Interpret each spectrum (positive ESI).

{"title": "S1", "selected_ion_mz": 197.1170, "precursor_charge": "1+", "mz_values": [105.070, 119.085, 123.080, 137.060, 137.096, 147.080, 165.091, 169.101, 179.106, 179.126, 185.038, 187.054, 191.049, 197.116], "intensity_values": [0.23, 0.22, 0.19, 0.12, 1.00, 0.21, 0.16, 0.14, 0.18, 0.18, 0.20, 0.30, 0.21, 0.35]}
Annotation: Ion C11H17O3+, likely [M+H]+ of C11H16O3; structure open. (p = 0.74). Retention time: 8.6 min.
Peak formulas, by exact mass: 197.116: C11H17O3+ (precursor); 179.106: C11H15O2+ (H2O lost); 165.091: C10H13O2+ (CH4O lost); 147.080: C10H11O+ (CH6O2 lost); 137.096: C9H13O+ (C2H4O2 lost); 137.060: C8H9O2+ (C3H8O lost); 123.080: C8H11O+ (C3H6O2 lost); 119.085: C9H11+ (C2H6O3 lost); 105.070: C8H9+ (C3H8O3 lost)

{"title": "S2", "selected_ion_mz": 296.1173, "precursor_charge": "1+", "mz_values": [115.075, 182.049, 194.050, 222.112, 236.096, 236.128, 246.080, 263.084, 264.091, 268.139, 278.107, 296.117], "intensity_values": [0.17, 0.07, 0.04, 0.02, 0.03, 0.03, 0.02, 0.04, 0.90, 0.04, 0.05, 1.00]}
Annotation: Mass differences fit CH4O to 264.091. Small ions: 115.075 C6H11O2+. No formula scored well. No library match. Retention time: 9.1 min.

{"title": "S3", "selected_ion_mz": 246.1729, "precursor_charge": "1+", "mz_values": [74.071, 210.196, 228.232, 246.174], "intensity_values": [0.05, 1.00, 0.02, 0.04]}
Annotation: Ion formula probably C12H25ClN3+. (p = 0.79). Retention time: 9.9 min.
Peak formulas, by exact mass: 246.174: C12H25ClN3+ (precursor); 210.196: C12H24N3+ (HCl lost)
Candidates for C12H24ClN3 [M+H]+, with the chance of each: 3-chloro-2-hexyl-4-(2-methylpropyl)-3H-1,2,4-triazole, CCCCCCN1N=CN(CC(C)C)C1Cl, p=0.14; 4-butyl-3-chloro-2-hexyl-3H-1,2,4-triazole, CCCCCCN1N=CN(CCCC)C1Cl, p=0.05; none of these, p=0.81

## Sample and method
Source given for the study: environmental samples
MS platform: Q Exactive
Preparation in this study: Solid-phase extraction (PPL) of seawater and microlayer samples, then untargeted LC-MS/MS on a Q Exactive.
Extract: solid-phase extraction (PPL)
Material: dissolved organic matter
Setting: seaspray mesocosm
Title: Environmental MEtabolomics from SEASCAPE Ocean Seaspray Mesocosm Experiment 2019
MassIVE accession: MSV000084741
